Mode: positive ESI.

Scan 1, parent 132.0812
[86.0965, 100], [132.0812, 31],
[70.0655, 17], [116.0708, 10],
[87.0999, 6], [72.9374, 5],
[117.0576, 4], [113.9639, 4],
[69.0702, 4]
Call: Tentative composition C9H10N+. Some main peaks are unassigned, so the spectrum may be mixed. RT 1.0 min.

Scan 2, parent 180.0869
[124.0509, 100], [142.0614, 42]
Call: The ion is C6H14NO5+. This scan alone may not settle the call. Some main peaks are unassigned, so the spectrum may be mixed. RT 1.1 min.

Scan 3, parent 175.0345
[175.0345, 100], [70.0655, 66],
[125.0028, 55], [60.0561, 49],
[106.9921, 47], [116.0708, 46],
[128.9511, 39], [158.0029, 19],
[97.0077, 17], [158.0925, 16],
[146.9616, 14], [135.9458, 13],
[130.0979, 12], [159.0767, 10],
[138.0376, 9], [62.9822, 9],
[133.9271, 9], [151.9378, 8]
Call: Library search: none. No formula scored well. RT 1.0 min.

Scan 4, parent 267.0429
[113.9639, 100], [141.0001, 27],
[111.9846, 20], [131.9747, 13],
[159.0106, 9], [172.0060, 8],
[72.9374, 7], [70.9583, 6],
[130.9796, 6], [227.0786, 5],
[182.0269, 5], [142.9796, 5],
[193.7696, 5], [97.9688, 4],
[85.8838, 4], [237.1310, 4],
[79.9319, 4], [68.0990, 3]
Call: Likely iron adduct ion: FeC10H15N2O3+. RT 1.0 min.

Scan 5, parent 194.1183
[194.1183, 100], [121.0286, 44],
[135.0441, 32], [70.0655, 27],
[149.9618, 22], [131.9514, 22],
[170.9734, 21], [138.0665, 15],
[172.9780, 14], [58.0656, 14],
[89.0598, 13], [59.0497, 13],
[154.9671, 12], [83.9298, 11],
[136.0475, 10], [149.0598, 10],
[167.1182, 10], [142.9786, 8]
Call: Tentative composition C11H16NO2+. Possibly formed in the source. RT 1.1 min.

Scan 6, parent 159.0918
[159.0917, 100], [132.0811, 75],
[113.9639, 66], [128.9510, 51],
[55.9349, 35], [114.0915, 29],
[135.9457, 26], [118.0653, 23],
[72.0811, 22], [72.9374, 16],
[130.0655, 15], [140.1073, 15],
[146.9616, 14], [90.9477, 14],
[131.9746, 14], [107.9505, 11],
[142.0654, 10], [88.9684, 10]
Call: Tentative composition C10H11N2+. Some main peaks are unassigned, so the spectrum may be mixed. RT 1.0 min.

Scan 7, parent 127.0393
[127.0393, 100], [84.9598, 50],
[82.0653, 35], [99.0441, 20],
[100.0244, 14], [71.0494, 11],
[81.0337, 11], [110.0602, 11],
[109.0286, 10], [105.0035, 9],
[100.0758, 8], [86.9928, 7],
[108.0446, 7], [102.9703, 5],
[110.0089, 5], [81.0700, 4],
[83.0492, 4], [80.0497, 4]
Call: Tentative composition C6H7O3+. This scan alone may not settle the call. RT 1.0 min.

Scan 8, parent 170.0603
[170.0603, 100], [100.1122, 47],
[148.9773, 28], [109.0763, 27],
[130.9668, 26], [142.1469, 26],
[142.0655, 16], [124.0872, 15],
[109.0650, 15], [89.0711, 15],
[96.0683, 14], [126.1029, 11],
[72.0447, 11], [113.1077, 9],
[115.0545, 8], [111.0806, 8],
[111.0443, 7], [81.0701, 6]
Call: The ion is C11H8NO+. This scan alone may not settle the call. Some main peaks are unassigned, so the spectrum may be mixed. RT 1.0 min.

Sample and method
Source: Homo sapiens
Mass spectrometer: Q Exactive
Study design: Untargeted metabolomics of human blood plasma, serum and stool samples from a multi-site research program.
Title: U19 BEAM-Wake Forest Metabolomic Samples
